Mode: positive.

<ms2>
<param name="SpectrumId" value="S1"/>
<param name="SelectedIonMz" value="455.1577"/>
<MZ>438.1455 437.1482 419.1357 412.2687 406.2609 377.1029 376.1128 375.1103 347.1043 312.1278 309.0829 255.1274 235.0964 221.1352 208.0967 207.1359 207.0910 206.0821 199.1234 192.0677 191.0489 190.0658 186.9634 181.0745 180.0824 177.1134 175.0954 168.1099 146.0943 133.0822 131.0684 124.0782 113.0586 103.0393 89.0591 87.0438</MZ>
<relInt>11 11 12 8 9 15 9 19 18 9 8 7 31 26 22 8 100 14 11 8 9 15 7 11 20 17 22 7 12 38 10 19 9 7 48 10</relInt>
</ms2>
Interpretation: Neutral losses: 2 H2O to 419.1357. Peaks explained: 375.1103 C20H16ClN6+, 347.1043 C20H16ClN4+, 221.1352 C6H17N6O3+, 146.0943 C10H12N+. Best ion formula, uncertain: C22H24ClN6O3+. Elutes at 3.4 min.
Structure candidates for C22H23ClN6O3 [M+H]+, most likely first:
- OCCCC(O)c1nc(Cl)c(CO)n1Cc1ccc(-c2ccccc2-c2nn[nH]n2)cc1 (in silico), p=4%
- CC(O)C(O)Cc1nc(Cl)c(CO)n1Cc1ccc(-c2ccccc2-c2nn[nH]n2)cc1 (in silico), p=3%
- CC(O)CC(O)c1nc(Cl)c(CO)n1Cc1ccc(-c2ccccc2-c2nn[nH]n2)cc1 (in silico), p=3%
- none of these, p=90%

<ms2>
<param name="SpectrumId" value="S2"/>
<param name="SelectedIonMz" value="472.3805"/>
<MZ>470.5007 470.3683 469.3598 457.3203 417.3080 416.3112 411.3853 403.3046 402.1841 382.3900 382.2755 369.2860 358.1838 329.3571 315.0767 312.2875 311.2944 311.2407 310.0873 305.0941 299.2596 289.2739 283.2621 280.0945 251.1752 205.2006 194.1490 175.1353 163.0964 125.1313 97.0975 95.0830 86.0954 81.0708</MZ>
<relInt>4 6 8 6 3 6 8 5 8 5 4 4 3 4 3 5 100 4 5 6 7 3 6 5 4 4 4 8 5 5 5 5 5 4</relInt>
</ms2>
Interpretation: Small ions: 86.0954 C5H12N+. Tentative formulas, best first: C30H50NO3+ (53% of fragment height). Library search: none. Elutes at 8.1 min.

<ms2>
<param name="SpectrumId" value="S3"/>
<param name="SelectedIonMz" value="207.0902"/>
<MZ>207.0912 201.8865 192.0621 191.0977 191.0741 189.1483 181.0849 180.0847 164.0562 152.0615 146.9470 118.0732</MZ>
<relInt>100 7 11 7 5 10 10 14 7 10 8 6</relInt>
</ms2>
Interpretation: Best ion formula, uncertain: C14H11N2+. This scan alone may not settle the call. Elutes at 4.6 min.

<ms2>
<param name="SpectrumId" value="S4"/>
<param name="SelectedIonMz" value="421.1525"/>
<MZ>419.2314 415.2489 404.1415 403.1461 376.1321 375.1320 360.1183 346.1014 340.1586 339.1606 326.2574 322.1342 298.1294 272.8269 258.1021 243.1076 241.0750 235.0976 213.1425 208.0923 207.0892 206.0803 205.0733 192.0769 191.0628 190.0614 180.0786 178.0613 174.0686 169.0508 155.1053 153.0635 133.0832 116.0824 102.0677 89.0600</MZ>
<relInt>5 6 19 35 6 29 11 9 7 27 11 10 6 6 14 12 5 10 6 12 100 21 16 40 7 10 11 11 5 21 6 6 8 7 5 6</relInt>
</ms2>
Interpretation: Assigned ions: 207.0892 C14H11N2+, 206.0803 C6H13ClN5O+. Tentatively Losartan Carboxaldehyde, CCCCc1nc(Cl)c(C=O)n1Cc1ccc(-c2ccccc2-c2nn[nH]n2)cc1 (C22H21ClN6O, [M+H]+). Class: Azoles. Elutes at 3.9 min.
Structure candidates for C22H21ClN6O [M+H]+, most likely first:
- Losartan Carboxaldehyde, CCCCc1nc(Cl)c(C=O)n1Cc1ccc(-c2ccccc2-c2nn[nH]n2)cc1, p=70%
- none of these, p=30%

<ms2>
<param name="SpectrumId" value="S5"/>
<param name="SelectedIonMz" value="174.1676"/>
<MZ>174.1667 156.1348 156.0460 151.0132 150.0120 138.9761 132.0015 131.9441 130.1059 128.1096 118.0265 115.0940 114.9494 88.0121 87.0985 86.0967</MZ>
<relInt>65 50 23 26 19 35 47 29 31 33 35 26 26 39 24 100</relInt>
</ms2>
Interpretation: Neutral losses: C3H9N to 115.0940. No formula scored well. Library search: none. Elutes at 0.7 min.

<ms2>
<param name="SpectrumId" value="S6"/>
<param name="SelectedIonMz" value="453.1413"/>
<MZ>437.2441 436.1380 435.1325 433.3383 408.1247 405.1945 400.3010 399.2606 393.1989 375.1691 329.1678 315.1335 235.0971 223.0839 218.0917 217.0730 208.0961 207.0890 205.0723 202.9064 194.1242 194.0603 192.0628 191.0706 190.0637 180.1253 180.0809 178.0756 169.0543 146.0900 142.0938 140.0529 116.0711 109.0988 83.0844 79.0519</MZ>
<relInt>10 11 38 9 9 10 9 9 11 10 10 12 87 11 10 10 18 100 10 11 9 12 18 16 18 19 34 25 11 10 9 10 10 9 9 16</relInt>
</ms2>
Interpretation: Ion C22H22ClN6O3+, likely [M+H]+ of C22H21ClN6O3; structure open. This scan alone may not settle the call. Elutes at 4.0 min.

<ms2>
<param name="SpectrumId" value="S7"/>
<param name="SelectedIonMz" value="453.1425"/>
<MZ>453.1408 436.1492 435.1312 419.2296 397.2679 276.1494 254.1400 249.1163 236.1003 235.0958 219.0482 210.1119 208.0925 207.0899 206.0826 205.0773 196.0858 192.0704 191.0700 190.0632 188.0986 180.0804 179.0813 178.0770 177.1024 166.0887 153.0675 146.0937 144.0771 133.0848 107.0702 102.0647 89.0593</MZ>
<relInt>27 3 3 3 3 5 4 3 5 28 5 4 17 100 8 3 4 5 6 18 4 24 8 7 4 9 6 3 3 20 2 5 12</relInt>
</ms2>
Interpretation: Main product ions: 235.0958 C14H11N4+, 207.0899 C14H11N2+, 191.0700 C11H11O3+, 190.0632 C14H8N+, 180.0804 C13H10N+, 153.0675 C6H14ClO2+. Ion C22H22ClN6O3+, likely [M+H]+ of C22H21ClN6O3; structure open. Elutes at 3.6 min.
Structure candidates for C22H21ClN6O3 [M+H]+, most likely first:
- CC(O)CCc1nc(Cl)c(C(=O)O)n1Cc1ccc(-c2ccccc2-c2nn[nH]n2)cc1 (in silico), p=9%
- CCCC(O)c1nc(Cl)c(C(=O)O)n1Cc1ccc(-c2ccccc2-c2nn[nH]n2)cc1 (in silico), p=3%
- none of these, p=88%

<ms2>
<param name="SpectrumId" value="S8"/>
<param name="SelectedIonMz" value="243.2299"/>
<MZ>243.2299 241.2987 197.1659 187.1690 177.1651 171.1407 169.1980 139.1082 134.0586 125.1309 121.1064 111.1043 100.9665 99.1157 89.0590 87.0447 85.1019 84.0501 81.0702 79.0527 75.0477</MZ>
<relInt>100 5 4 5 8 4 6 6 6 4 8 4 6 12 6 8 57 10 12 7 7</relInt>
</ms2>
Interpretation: The ion is C15H31O2+. This scan alone may not settle the call. Elutes at 7.2 min.

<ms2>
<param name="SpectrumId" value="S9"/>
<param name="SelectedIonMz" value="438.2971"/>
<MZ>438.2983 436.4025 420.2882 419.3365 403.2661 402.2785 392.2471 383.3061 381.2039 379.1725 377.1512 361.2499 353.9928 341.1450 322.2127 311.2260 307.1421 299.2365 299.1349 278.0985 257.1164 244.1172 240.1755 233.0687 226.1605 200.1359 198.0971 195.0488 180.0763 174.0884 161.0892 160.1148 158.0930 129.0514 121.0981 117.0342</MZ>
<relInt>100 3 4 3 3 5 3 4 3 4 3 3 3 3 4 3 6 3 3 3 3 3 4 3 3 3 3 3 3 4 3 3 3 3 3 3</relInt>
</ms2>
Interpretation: Best ion formula, uncertain: C28H40NO3+. This scan alone may not settle the call. Elutes at 4.1 min.

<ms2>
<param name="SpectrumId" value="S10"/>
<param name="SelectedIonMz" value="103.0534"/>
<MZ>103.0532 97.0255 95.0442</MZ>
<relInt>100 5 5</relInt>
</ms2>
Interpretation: The ion is C8H7+. This scan alone may not settle the call. Elutes at 0.7 min.

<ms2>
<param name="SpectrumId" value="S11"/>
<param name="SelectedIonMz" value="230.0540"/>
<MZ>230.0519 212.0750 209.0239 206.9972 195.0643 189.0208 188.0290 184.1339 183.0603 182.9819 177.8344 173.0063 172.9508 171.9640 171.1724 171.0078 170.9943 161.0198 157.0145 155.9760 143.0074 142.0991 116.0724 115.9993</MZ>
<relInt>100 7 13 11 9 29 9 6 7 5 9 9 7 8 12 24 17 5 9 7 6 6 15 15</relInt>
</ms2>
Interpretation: Best ion formula, uncertain: C6H9ClN7O+. Elutes at 1.7 min.

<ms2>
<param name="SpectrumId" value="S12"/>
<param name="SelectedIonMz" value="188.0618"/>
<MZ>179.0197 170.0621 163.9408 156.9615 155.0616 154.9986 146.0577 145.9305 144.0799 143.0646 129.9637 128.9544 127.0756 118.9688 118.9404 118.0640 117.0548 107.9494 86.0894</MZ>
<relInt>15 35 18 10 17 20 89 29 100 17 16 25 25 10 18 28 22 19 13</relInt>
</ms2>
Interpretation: Small ions: 127.0756 C7H11O2+. No formula scored well. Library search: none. Elutes at 1.6 min.

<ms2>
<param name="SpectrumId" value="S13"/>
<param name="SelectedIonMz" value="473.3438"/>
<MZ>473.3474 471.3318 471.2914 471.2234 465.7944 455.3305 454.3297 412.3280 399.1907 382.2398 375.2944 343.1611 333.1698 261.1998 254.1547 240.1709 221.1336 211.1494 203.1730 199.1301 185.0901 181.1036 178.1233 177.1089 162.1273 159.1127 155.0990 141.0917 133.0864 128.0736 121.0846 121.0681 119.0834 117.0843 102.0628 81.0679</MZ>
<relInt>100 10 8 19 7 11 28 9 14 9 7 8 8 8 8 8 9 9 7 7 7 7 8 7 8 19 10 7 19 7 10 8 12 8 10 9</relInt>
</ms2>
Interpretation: Small ions: 162.1273 C11H16N+, 121.0846 C5H13O3+. No formula scored well. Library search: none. Elutes at 4.5 min.

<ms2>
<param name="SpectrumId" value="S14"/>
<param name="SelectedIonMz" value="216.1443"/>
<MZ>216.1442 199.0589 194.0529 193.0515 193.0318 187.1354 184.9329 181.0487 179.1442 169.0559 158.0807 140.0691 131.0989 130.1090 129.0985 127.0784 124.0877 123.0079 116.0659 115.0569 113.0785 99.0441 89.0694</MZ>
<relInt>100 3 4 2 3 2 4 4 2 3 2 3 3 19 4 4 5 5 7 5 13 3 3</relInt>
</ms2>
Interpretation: Small ions: 89.0694 C3H9N2O+. No formula scored well. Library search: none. Elutes at 0.5 min.

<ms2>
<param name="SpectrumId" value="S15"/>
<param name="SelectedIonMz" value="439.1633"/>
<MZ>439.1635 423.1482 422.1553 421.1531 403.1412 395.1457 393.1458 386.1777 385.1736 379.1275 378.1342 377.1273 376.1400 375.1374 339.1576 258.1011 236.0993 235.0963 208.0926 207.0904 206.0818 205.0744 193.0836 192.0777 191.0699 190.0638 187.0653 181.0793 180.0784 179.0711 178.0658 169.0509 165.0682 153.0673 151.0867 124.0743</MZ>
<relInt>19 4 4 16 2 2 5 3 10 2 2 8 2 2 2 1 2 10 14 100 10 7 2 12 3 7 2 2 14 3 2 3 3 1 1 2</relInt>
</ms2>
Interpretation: Fragment formulas: 421.1531 C22H22ClN6O+, 207.0904 C14H11N2+, 192.0777 C8H15ClNO2+. Tentatively CC(O)CCc1nc(Cl)c(CO)n1Cc1ccc(-c2ccccc2-c2nn[nH]n2)cc1 or a related isomer (C22H23ClN6O2, [M+H]+). Class: Azoles. Elutes at 3.5 min.
Structure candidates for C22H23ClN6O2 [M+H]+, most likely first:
- CC(O)CCc1nc(Cl)c(CO)n1Cc1ccc(-c2ccccc2-c2nn[nH]n2)cc1, p=11%
- CCCC(O)c1nc(Cl)c(CO)n1Cc1ccc(-c2ccccc2-c2nn[nH]n2)cc1, p=6%
- none of these, p=83%

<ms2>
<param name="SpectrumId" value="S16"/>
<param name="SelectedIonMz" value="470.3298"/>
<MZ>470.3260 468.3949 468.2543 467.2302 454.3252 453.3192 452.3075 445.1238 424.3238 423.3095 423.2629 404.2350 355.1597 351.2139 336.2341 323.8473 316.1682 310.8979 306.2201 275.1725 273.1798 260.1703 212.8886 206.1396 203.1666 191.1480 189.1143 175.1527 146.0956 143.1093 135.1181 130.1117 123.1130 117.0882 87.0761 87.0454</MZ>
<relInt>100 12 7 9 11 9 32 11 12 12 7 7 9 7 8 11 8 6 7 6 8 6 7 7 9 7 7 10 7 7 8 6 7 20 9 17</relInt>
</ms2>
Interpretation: Neutral losses: CH2O2 to 424.3238. Small ions: 146.0956 C10H12N+. No formula scored well. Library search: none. Elutes at 4.7 min.

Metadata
Source: Homo sapiens
Acquired on: maXis impact HD
Study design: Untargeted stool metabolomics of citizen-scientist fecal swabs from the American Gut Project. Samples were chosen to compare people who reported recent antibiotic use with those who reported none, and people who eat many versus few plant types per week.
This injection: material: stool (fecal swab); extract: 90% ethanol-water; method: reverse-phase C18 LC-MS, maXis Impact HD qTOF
Project: American Gut Phase 1 - Metabolomics
